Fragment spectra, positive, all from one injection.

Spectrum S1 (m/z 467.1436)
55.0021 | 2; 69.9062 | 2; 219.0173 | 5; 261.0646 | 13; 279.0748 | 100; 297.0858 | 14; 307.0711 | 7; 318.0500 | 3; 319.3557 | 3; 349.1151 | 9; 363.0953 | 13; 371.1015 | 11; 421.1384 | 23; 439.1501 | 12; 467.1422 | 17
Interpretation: Losses from the precursor: CO to 439.1501, CH2O2 to 421.1384. It comes off at 2.9 min.

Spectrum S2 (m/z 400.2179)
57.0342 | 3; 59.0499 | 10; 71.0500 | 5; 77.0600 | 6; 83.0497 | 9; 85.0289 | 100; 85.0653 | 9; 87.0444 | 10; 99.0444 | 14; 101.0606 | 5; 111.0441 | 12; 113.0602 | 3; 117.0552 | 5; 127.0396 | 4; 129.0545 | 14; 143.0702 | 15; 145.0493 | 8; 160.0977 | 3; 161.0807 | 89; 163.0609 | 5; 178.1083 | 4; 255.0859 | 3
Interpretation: Ion formula probably C16H34NO10+. It comes off at 2.9 min.
Fragment ions: m/z 59.0499 C3H7O+; m/z 71.0500 C4H7O+; m/z 77.0600 C3H9O2+; m/z 83.0497 C5H7O+; m/z 85.0289 C4H5O2+; m/z 85.0653 C5H9O+; m/z 87.0444 C4H7O2+; m/z 99.0444 C5H7O2+; m/z 101.0606 C5H9O2+; m/z 111.0441 C6H7O2+; m/z 117.0552 C5H9O3+; m/z 129.0545 C6H9O3+; m/z 143.0702 C7H11O3+; m/z 145.0493 C6H9O4+; m/z 161.0807 C7H13O4+; m/z 163.0609 C6H11O5+; m/z 178.1083 C7H16NO4+

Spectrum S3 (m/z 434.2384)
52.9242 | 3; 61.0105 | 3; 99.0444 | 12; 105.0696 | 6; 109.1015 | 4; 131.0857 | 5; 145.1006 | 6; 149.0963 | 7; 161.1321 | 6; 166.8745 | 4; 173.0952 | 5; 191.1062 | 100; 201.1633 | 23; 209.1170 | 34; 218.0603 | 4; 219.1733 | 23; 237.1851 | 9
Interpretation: Likely formula C20H32O9 ([M+NH4]+, ion C20H36NO9+). It comes off at 3.3 min.
Fragment ions: m/z 99.0444 C5H7O2+; m/z 105.0696 C8H9+; m/z 109.1015 C8H13+; m/z 131.0857 C10H11+; m/z 145.1006 C11H13+; m/z 149.0963 C10H13O+; m/z 161.1321 C12H17+; m/z 173.0952 C12H13O+; m/z 191.1062 C12H15O2+; m/z 201.1633 C15H21+; m/z 209.1170 C12H17O3+; m/z 218.0603 C15H8NO+; m/z 237.1851 C15H25O2+

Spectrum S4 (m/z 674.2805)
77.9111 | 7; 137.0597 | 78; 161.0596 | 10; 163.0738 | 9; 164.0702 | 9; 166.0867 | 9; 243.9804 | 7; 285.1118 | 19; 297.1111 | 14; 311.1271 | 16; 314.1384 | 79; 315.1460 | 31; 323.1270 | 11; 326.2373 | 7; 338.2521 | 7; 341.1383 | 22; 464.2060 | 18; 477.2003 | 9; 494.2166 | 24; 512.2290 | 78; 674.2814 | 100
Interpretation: Losses from the precursor: C6H10O5 to 512.2290, C6H12O6 to 494.2166. Fragments with one fitting formula: 166.0867 C9H12NO2+, 137.0597 C8H9O2+. It comes off at 3.3 min.

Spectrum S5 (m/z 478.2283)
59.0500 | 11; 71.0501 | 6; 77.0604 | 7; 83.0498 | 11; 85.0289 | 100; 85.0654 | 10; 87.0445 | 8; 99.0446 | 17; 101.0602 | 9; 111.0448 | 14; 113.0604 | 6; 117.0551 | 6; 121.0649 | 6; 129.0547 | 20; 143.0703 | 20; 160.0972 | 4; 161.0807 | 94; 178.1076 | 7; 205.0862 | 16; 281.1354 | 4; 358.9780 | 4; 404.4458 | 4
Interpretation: Likely formula C21H32O11 ([M+NH4]+, ion C21H36NO11+). It comes off at 3.6 min.
Fragment ions: m/z 59.0500 C3H7O+; m/z 71.0501 C4H7O+; m/z 77.0604 C3H9O2+; m/z 83.0498 C5H7O+; m/z 85.0289 C4H5O2+; m/z 85.0654 C5H9O+; m/z 87.0445 C4H7O2+; m/z 99.0446 C5H7O2+; m/z 101.0602 C5H9O2+; m/z 111.0448 C6H7O2+; m/z 113.0604 C6H9O2+; m/z 117.0551 C5H9O3+; m/z 121.0649 C8H9O+; m/z 129.0547 C6H9O3+; m/z 143.0703 C7H11O3+; m/z 160.0972 C7H14NO3+; m/z 161.0807 C7H13O4+; m/z 178.1076 C7H16NO4+; m/z 205.0862 C12H13O3+
Ranked candidates for C21H32O11 [M+NH4]+: Cc1ccc(CCOC2OC(COC3OC(C)C(O)C(O)C3O)C(O)C(O)C2O)cc1O 10%; Cc1cc(CCOC2OC(COC3OC(C)C(O)C(O)C3O)C(O)C(O)C2O)ccc1O 5%; not listed 85%

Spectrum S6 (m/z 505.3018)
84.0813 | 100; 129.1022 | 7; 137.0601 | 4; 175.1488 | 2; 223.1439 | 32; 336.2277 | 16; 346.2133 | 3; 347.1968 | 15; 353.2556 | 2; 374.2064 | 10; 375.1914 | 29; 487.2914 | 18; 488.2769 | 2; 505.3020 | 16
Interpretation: Ion formula probably C26H41N4O6+. It comes off at 4.0 min.
Fragment ions: m/z 84.0813 C5H10N+; m/z 129.1022 C6H13N2O+; m/z 137.0601 C8H9O2+; m/z 223.1439 C12H19N2O2+; m/z 336.2277 C18H30N3O3+; m/z 347.1968 C19H27N2O4+; m/z 375.1914 C20H27N2O5+; m/z 487.2914 C26H39N4O5+ loss of H2O; m/z 505.3020 C26H41N4O6+ (precursor)

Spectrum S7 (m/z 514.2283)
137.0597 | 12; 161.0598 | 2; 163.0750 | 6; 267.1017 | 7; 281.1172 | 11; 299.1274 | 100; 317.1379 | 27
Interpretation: Ion formula C24H36NO11+; adduct and structure open. A better scan would help confirm this. Some main peaks are unassigned, so the spectrum may be mixed. It comes off at 4.0 min.

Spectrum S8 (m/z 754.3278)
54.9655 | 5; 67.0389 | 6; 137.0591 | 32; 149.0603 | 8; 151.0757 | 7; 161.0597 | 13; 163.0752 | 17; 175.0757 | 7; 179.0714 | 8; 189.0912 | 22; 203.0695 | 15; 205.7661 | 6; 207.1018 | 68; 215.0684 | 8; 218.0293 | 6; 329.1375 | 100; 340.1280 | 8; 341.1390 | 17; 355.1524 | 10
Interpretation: Ion formula probably C36H52NO16+. It comes off at 4.1 min.
Fragment ions: m/z 137.0591 C8H9O2+; m/z 149.0603 C9H9O2+; m/z 151.0757 C9H11O2+; m/z 161.0597 C10H9O2+; m/z 163.0752 C10H11O2+; m/z 175.0757 C11H11O2+; m/z 189.0912 C12H13O2+; m/z 203.0695 C12H11O3+; m/z 207.1018 C12H15O3+; m/z 218.0293 C7H8NO7+; m/z 341.1390 C20H21O5+

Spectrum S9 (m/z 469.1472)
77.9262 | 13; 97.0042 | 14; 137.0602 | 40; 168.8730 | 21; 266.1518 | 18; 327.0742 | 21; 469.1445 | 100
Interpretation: Ion formula probably C20H30KO10+. Another ion of the same compound would help confirm this. It comes off at 4.1 min.
Fragment ions: m/z 97.0042 C3H6KO+; m/z 137.0602 C8H9O2+; m/z 266.1518 C15H22O4+•; m/z 469.1445 C20H30KO10+ (precursor)

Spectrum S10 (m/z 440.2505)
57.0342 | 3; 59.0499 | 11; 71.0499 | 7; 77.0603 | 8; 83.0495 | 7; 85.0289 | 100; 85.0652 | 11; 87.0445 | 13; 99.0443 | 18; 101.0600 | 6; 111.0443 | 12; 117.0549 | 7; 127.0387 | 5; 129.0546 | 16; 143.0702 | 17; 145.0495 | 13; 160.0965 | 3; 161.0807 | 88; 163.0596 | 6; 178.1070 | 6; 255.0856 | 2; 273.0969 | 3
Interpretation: Fragments with one fitting formula: 161.0807 C7H13O4+, 145.0495 C6H9O4+, 143.0702 C7H11O3+, 129.0546 C6H9O3+, 127.0387 C6H7O3+, 117.0549 C5H9O3+, 111.0443 C6H7O2+, 101.0600 C5H9O2+, 99.0443 C5H7O2+, 87.0445 C4H7O2+, 85.0652 C5H9O+, 85.0289 C4H5O2+, 83.0495 C5H7O+. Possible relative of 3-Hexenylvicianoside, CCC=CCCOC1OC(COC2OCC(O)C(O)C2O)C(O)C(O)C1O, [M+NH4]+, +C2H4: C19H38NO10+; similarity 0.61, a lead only. It comes off at 4.1 min.

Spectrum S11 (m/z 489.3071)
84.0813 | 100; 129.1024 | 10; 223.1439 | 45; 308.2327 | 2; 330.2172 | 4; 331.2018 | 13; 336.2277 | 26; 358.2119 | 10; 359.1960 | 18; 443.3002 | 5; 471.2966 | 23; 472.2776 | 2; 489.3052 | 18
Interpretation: Likely formula C26H40N4O5 ([M+H]+, ion C26H41N4O5+). It comes off at 4.1 min.
Fragment ions: m/z 84.0813 C5H10N+; m/z 129.1024 C6H13N2O+; m/z 223.1439 C12H19N2O2+; m/z 330.2172 C19H28N3O2+; m/z 331.2018 C19H27N2O3+; m/z 336.2277 C18H30N3O3+; m/z 358.2119 C20H28N3O3+; m/z 359.1960 C20H27N2O4+; m/z 471.2966 C26H39N4O4+ loss of H2O; m/z 489.3052 C26H41N4O5+ (precursor)
Ranked candidates for C26H40N4O5 [M+H]+: CC(C)CC1NC(=O)C(NC(=O)C2CCCN2C)C(C(C)C)Oc2ccc(cc2)C(O)CNC1=O (in silico) 9%; CCC(C)C1NC(=O)C(NC(=O)C(N)C(C)(O)CC)C(C(C)C)Oc2ccc(cc2)C=CNC1=O (in silico) 3%; not listed 88%

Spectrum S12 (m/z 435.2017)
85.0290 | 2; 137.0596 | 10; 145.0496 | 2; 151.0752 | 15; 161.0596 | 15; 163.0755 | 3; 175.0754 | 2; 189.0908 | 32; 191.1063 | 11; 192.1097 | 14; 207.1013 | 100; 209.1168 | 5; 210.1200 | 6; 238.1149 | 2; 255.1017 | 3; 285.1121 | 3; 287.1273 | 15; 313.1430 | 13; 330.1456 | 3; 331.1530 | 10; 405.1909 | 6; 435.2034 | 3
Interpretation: Likely formula C23H30O8 ([M+H]+, ion C23H31O8+). It comes off at 4.2 min.
Fragment ions: m/z 137.0596 C8H9O2+; m/z 151.0752 C9H11O2+; m/z 161.0596 C10H9O2+; m/z 189.0908 C12H13O2+; m/z 191.1063 C12H15O2+; m/z 207.1013 C12H15O3+; m/z 209.1168 C12H17O3+; m/z 287.1273 C17H19O4+; m/z 313.1430 C19H21O4+; m/z 405.1909 C22H29O7+ loss of CH2O; m/z 435.2034 C23H31O8+ (precursor)
Ranked candidates for C23H30O8 [M+H]+: COc1cc(C2Oc3c(OC)cc(CCCO)cc3C2CO)ccc1OC(CO)CO 26%; COc1cc(C2Oc3c(OC)cc(CCCO)cc3C2CO)ccc1OC(O)CCO 5%; not listed 69%

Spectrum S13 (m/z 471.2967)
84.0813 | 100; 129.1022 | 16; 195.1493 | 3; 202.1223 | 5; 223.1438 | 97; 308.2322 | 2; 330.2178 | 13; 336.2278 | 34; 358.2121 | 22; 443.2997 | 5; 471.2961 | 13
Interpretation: [M+H]+ of C26H38N4O4; a weak lead is Ceanothine C, CC(C)CC1NC(=O)C(NC(=O)C2CCCN2C)C(C(C)C)Oc2ccc(cc2)C=CNC1=O or something close to it. It comes off at 4.4 min.
Fragment ions: m/z 84.0813 C5H10N+; m/z 129.1022 C6H13N2O+; m/z 202.1223 C13H16NO+; m/z 223.1438 C12H19N2O2+; m/z 330.2178 C19H28N3O2+; m/z 336.2278 C18H30N3O3+; m/z 358.2121 C20H28N3O3+; m/z 471.2961 C26H39N4O4+ (precursor)
Ranked candidates for C26H38N4O4 [M+H]+: Ceanothine C, CC(C)CC1NC(=O)C(NC(=O)C2CCCN2C)C(C(C)C)Oc2ccc(cc2)C=CNC1=O 24%; CCC(C)C1NC(=O)C(NC(=O)C2CCCN2C)C(C(C)C)Oc2ccc(cc2)C=CNC1=O (in silico) 7%; CCCCC1NC(=O)C(NC(=O)C2CCCN2C)C(C(C)C)Oc2ccc(cc2)C=CNC1=O 6%; CCC1(C)Oc2ccc(cc2)C=CNC(=O)C(CC(C)C)NC(=O)C1NC(=O)C1CCCN1C 5%; not listed 58%

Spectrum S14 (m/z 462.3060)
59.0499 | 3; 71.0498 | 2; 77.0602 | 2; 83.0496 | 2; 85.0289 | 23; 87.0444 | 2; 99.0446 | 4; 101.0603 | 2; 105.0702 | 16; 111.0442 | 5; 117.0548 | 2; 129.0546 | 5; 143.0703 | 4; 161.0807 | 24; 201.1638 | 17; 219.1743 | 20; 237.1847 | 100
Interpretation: Ion formula probably C23H44NO8+. It comes off at 4.4 min.
Fragment ions: m/z 85.0289 C4H5O2+; m/z 105.0702 C8H9+; m/z 111.0442 C6H7O2+; m/z 129.0546 C6H9O3+; m/z 143.0703 C7H11O3+; m/z 161.0807 C7H13O4+; m/z 201.1638 C15H21+; m/z 219.1743 C15H23O+; m/z 237.1847 C15H25O2+

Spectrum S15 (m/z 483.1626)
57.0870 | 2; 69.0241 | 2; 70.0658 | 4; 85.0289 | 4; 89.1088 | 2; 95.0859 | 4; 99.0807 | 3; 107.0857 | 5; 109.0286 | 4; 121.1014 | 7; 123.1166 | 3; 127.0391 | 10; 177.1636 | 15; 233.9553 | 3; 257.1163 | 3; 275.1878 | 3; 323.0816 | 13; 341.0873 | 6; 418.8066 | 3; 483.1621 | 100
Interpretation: Fragments with one fitting formula: 127.0391 C6H7O3+, 123.1166 C9H15+, 121.1014 C9H13+, 109.0286 C6H5O2+, 107.0857 C8H11+, 99.0807 C6H11O+, 95.0859 C7H11+, 85.0289 C4H5O2+. It comes off at 4.4 min.

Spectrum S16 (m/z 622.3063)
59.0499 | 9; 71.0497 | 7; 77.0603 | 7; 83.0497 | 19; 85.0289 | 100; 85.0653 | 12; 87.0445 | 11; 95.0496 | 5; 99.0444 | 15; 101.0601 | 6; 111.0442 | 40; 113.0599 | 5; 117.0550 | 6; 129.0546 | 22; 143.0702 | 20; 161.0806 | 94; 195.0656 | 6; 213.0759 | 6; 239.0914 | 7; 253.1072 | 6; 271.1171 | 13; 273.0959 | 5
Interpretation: Ion formula probably C28H48NO14+. It comes off at 4.4 min.
Fragment ions: m/z 59.0499 C3H7O+; m/z 71.0497 C4H7O+; m/z 77.0603 C3H9O2+; m/z 83.0497 C5H7O+; m/z 85.0289 C4H5O2+; m/z 85.0653 C5H9O+; m/z 87.0445 C4H7O2+; m/z 95.0496 C6H7O+; m/z 99.0444 C5H7O2+; m/z 101.0601 C5H9O2+; m/z 111.0442 C6H7O2+; m/z 113.0599 C6H9O2+; m/z 117.0550 C5H9O3+; m/z 129.0546 C6H9O3+; m/z 143.0702 C7H11O3+; m/z 161.0806 C7H13O4+; m/z 195.0656 C10H11O4+; m/z 213.0759 C10H13O5+; m/z 239.0914 C12H15O5+; m/z 253.1072 C13H17O5+; m/z 271.1171 C13H19O6+

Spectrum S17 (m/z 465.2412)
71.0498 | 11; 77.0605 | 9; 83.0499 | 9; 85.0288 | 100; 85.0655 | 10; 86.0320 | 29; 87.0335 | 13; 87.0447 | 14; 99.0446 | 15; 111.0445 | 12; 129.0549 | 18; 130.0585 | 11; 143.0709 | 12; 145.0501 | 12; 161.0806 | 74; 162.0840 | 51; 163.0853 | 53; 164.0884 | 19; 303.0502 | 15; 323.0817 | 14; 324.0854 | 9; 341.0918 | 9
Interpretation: Fragments with one fitting formula: 129.0549 C6H9O3+, 111.0445 C6H7O2+, 99.0446 C5H7O2+, 85.0288 C4H5O2+. It comes off at 4.4 min.

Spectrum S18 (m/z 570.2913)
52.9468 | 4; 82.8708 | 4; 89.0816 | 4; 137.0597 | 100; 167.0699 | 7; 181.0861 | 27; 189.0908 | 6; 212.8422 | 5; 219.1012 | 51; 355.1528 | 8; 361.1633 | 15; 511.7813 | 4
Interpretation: Ion formula probably C28H44NO11+. Another ion of the same compound would help confirm this. It comes off at 4.5 min.
Fragment ions: m/z 137.0597 C8H9O2+; m/z 167.0699 C9H11O3+; m/z 181.0861 C10H13O3+; m/z 189.0908 C12H13O2+; m/z 219.1012 C13H15O3+

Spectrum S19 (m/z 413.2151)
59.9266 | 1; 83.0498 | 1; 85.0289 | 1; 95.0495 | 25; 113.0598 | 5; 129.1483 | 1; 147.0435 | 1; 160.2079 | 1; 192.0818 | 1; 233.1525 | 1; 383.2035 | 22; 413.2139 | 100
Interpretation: Ion formula probably C19H34NaO8+. Another ion of the same compound would help confirm this. It comes off at 4.7 min.
Fragment ions: m/z 83.0498 C5H7O+; m/z 95.0495 C6H7O+; m/z 113.0598 C6H9O2+; m/z 147.0435 C9H7O2+; m/z 383.2035 C18H32NaO7+ loss of CH2O; m/z 413.2139 C19H34NaO8+ (precursor)

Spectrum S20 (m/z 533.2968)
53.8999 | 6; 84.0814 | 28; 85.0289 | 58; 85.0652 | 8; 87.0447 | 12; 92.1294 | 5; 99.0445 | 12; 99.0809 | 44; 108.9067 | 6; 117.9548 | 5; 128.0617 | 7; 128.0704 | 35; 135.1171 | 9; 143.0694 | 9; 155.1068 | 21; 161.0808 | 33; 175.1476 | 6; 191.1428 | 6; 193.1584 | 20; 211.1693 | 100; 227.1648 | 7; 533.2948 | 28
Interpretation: Fragments with one fitting formula: 161.0808 C7H13O4+, 155.1068 C9H15O2+, 135.1171 C10H15+, 128.0704 C6H10NO2+, 99.0809 C6H11O+, 99.0445 C5H7O2+, 85.0652 C5H9O+, 85.0289 C4H5O2+. Ranked ion formulas (unconfirmed): C27H41N4O7+ (78% of fragment height). It comes off at 4.7 min.

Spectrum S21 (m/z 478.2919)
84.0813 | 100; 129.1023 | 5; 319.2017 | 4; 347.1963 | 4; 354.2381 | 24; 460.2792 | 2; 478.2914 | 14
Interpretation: Fragments with one fitting formula: 129.1023 C6H13N2O+, 84.0813 C5H10N+. Ranked ion formulas (unconfirmed): C25H40N3O6+ (91% of fragment height). It comes off at 4.7 min.

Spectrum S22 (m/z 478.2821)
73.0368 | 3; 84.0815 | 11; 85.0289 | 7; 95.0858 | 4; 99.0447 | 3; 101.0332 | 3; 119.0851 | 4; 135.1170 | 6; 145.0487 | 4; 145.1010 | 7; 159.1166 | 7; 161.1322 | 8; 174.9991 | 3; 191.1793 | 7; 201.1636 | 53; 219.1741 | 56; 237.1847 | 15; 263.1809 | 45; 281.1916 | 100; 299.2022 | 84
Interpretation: Fragments with one fitting formula: 161.1322 C12H17+, 159.1166 C12H15+, 145.1010 C11H13+, 135.1170 C10H15+, 85.0289 C4H5O2+. It comes off at 4.8 min.

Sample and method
Organism: Dioon edule
MS platform: Orbitrap Fusion
Setting: botanical garden, adult live plants
Material: stem
Title: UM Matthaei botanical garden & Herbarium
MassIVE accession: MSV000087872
